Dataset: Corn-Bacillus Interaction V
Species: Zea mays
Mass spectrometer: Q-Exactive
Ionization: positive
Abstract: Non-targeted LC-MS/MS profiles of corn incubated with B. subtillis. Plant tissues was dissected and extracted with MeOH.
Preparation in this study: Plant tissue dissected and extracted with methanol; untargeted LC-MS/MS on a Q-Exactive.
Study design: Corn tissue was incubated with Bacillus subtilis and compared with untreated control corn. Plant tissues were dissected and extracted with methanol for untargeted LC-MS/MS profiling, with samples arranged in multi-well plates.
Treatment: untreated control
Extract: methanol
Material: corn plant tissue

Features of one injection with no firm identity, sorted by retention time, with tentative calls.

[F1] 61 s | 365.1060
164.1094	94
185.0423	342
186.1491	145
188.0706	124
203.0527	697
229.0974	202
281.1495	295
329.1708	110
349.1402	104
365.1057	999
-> Probably not a sample metabolite as such: calcium adduct ion, CaC12H25N2O6S+.

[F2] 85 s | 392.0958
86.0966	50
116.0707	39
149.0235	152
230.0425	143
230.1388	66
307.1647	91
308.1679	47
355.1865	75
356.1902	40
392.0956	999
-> Composition C16H19NNaO9+; not identified further. This ion alone may not settle the call.

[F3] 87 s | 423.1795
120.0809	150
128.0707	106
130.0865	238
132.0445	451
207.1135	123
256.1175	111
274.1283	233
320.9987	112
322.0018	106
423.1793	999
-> Low-mass fragments fit 130.0865 C6H12NO2+, 120.0809 C8H10N+. Possible markers: 120.0809 (phenylalanine immonium).

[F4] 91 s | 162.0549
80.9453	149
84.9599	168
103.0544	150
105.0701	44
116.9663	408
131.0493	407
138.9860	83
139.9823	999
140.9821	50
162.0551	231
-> Ion formula probably C9H8NO2+. Possibly formed in the source. Much of the strong signal is not assigned to this ion.

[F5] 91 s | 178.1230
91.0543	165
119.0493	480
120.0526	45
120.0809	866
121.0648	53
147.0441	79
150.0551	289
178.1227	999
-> C11H16NO+; most likely C11H15NO as [M+H]+. No structure assigned.
Peak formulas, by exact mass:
  91.0543 = C7H7+ (loss of C4H9NO)
  119.0493 = C8H7O+ (loss of C3H9N)
  120.0809 = C8H10N+ (loss of C3H6O)
  121.0648 = C8H9O+ (loss of C3H7N)
  178.1227 = C11H16NO+ precursor
Chance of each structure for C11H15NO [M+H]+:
  4-anilinopentan-2-one, CC(=O)CC(C)Nc1ccccc1 0.30
  something else 0.70

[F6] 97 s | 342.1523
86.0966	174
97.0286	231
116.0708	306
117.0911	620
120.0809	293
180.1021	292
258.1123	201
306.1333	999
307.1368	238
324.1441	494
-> Low-mass fragments fit 120.0809 C8H10N+, 116.0708 C5H10NO2+, 97.0286 C5H5O2+, 86.0966 C5H12N+. Possible markers: 120.0809 (phenylalanine immonium), 86.0966 (leucine or isoleucine immonium).

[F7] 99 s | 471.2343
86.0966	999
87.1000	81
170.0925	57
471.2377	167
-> Low-mass fragments fit 170.0925 C7H12N3O2+, 86.0966 C5H12N+. Possible markers: 86.0966 (leucine or isoleucine immonium).

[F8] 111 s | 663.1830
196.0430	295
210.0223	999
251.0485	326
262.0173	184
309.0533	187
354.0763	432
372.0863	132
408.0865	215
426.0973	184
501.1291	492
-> Ion formula probably C25H35N4O15S+.
Peak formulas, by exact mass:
  196.0430 = C9H10NO2S+
  210.0223 = C9H8NO3S+
  262.0173 = C12H8NO4S+
  408.0865 = C17H18N3O7S+
  501.1291 = C19H25N4O10S+

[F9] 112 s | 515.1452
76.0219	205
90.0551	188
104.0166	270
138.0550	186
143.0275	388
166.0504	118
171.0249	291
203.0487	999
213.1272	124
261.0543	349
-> Low-mass fragments fit 90.0551 C3H8NO2+. Formula candidates: C20H27N4O10S+ (96% of fragment height).

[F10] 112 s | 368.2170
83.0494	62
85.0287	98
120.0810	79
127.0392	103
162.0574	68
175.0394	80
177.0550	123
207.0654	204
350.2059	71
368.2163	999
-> Ion formula probably C16H31N3NaO5+. This ion alone may not settle the call.
Peak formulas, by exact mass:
  83.0494 = C5H7O+
  85.0287 = C4H5O2+
  120.0810 = C8H10N+
  127.0392 = C6H7O3+
  175.0394 = C10H7O3+
  177.0550 = C10H9O3+
  350.2059 = C16H29N3NaO4+ (loss of H2O)
  368.2163 = C16H31N3NaO5+ precursor

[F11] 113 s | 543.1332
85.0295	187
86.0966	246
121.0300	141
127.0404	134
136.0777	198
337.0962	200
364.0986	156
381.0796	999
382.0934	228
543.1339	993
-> Neutral losses: C6H10O5 to 381.0796. Low-mass fragments fit 86.0966 C5H12N+. Possible markers: 86.0966 (leucine or isoleucine immonium).

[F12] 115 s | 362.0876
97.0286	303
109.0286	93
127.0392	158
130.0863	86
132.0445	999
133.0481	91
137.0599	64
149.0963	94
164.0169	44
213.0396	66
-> Formula candidates: C17H16NO8+ (85% of fragment height); C12H21NNaO8S+ (92% of fragment height). Assuming C17H16NO8+: assigned ions: 213.0396 C9H9O6+, 137.0599 C8H9O2+, 127.0392 C6H7O3+, 109.0286 C6H5O2+, 97.0286 C5H5O2+.

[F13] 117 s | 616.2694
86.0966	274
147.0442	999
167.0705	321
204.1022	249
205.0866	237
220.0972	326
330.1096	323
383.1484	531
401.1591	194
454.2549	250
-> Low-mass fragments fit 86.0966 C5H12N+. Possible markers: 86.0966 (leucine or isoleucine immonium).

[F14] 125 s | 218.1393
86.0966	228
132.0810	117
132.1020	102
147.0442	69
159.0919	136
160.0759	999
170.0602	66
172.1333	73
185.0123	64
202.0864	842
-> Neutral losses: C5H8O4 to 86.0966. Low-mass fragments fit 159.0919 C10H11N2+, 86.0966 C5H12N+. Possible markers: 86.0966 (leucine or isoleucine immonium).

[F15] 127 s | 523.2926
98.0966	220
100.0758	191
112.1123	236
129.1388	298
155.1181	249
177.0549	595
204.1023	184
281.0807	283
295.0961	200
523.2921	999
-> C29H39N4O5+; most likely C29H38N4O5 as [M+H]+. No structure assigned. A better scan would help confirm this.
Peak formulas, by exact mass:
  98.0966 = C6H12N+
  100.0758 = C5H10NO+
  112.1123 = C7H14N+
  129.1388 = C7H17N2+
  155.1181 = C8H15N2O+
  177.0549 = C10H9O3+
  204.1023 = C12H14NO2+
  281.0807 = C17H13O4+
  295.0961 = C18H15O4+
  523.2921 = C29H39N4O5+ precursor
Chance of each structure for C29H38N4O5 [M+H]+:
  Ephedradine B, COc1cc(C2Oc3ccc4cc3C2C(=O)N2CCCCNCCCNC4CC(O)=NCCC2)ccc1O 0.09
  COc1cc2cc3c1OC(c1ccc(O)cc1)C3C(=O)N1CCCCNCCCNC2CC(=O)NCCC1 0.05
  COc1ccc(C2Oc3c(O)cc4cc3C2C(=O)N2CCCCNCCCNC4CC(=O)NCCC2)cc1 (in silico) 0.04
  something else 0.82

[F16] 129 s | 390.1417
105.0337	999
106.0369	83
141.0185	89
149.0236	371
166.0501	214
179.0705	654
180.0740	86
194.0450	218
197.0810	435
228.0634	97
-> Ion formula probably C16H24NO10+. Class: Organooxygen compounds. A better scan would help confirm this.
Peak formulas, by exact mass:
  105.0337 = C7H5O+
  141.0185 = C6H5O4+
  149.0236 = C8H5O3+
  166.0501 = C8H8NO3+
  179.0705 = C10H11O3+
  194.0450 = C9H8NO4+
  197.0810 = C10H13O4+

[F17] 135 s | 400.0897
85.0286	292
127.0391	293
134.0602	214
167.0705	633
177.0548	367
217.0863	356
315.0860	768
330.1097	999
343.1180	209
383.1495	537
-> Low-mass fragments fit 85.0286 C4H5O2+.

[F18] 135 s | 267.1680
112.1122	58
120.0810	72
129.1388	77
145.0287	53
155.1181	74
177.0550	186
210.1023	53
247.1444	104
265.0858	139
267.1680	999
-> Ion formula probably C12H24N2NaO3+. This ion alone may not settle the call.

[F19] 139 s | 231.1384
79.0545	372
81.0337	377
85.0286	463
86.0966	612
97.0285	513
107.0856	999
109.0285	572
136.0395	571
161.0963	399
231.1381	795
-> Low-mass fragments fit 109.0285 C6H5O2+, 107.0856 C8H11+, 86.0966 C5H12N+, 85.0286 C4H5O2+, 81.0337 C5H5O+, 79.0545 C6H7+. Possible markers: 86.0966 (leucine or isoleucine immonium).

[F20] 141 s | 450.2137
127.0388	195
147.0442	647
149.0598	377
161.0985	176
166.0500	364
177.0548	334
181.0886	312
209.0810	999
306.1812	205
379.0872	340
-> Composition C23H32NO8+; not identified further. A better scan would help confirm this.
Peak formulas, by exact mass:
  127.0388 = C6H7O3+
  147.0442 = C9H7O2+
  149.0598 = C9H9O2+
  166.0500 = C8H8NO3+
  177.0548 = C10H9O3+
  181.0886 = C13H11N+•
  209.0810 = C11H13O4+
  306.1812 = C18H26O4+•

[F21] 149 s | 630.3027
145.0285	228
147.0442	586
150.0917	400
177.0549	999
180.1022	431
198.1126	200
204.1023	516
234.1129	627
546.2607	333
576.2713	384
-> C32H44N3O10+; most likely C32H43N3O10 as [M+H]+. No structure assigned.
Peak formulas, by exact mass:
  145.0285 = C9H5O2+
  147.0442 = C9H7O2+
  150.0917 = C9H12NO+
  177.0549 = C10H9O3+
  180.1022 = C10H14NO2+
  198.1126 = C10H16NO3+
  204.1023 = C12H14NO2+
  234.1129 = C13H16NO3+
  546.2607 = C31H36N3O6+ (loss of CH8O4)
  576.2713 = C32H38N3O7+ (loss of 3 H2O)

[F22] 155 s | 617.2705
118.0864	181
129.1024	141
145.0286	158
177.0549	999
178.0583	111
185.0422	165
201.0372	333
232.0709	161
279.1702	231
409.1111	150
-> Low-mass fragments fit 129.1024 C6H13N2O+, 118.0864 C5H12NO2+.

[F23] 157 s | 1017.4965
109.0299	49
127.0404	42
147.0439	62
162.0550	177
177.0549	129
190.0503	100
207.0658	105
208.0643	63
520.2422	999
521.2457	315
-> Composition C54H70N6NaO12+; not identified further. This ion alone may not settle the call. Much of the strong signal is not assigned to this ion.

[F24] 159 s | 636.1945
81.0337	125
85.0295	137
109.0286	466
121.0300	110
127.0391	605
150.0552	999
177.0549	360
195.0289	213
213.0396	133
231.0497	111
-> Low-mass fragments fit 127.0391 C6H7O3+, 109.0286 C6H5O2+, 81.0337 C5H5O+.

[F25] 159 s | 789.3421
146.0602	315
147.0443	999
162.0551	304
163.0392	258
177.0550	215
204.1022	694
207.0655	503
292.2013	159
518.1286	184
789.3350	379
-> No annotation.

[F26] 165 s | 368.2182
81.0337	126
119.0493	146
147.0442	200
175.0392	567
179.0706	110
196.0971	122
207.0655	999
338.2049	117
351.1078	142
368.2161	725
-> Low-mass fragments fit 81.0337 C5H5O+. Formula candidates: C18H30N3O5+ (79% of fragment height).

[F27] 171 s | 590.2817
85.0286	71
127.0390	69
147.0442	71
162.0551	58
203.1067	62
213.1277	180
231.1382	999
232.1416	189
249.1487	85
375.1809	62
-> C27H44NO13+; most likely C27H40O13 as [M+NH4]+. No structure assigned.
Peak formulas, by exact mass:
  85.0286 = C4H5O2+
  127.0390 = C6H7O3+
  147.0442 = C9H7O2+
  162.0551 = C9H8NO2+
  203.1067 = C13H15O2+
  213.1277 = C15H17O+
  231.1382 = C15H19O2+
  249.1487 = C15H21O3+

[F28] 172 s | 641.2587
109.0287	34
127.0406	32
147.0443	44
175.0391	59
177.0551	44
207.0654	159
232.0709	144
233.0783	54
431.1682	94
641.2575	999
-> Low-mass fragments fit 109.0287 C6H5O2+.

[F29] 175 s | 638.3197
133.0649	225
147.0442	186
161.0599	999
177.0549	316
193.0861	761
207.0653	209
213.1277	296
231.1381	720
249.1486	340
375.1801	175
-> No annotation.

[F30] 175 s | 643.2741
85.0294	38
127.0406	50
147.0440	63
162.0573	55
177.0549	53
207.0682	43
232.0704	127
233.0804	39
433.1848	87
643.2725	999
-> Unassigned.

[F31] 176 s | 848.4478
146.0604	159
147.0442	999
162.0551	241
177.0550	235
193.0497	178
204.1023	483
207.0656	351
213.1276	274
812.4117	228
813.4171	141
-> No confident match or formula.

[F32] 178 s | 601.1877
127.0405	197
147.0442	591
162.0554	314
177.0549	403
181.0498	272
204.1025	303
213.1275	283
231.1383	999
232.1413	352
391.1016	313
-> Ion formula probably C28H34NaO13+. A better scan would help confirm this.
Peak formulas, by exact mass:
  147.0442 = C9H7O2+
  177.0549 = C10H9O3+
  181.0498 = C9H9O4+
  213.1275 = C15H17O+
  231.1383 = C15H19O2+

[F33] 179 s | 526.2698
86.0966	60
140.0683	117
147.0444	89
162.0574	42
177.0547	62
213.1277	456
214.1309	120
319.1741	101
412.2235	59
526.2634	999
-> Low-mass fragments fit 86.0966 C5H12N+.

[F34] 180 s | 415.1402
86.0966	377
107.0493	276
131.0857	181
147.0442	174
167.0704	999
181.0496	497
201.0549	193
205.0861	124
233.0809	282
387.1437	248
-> Neutral losses: CO to 387.1437. Low-mass fragments fit 131.0857 C10H11+, 107.0493 C7H7O+, 86.0966 C5H12N+. Possible markers: 86.0966 (leucine or isoleucine immonium).
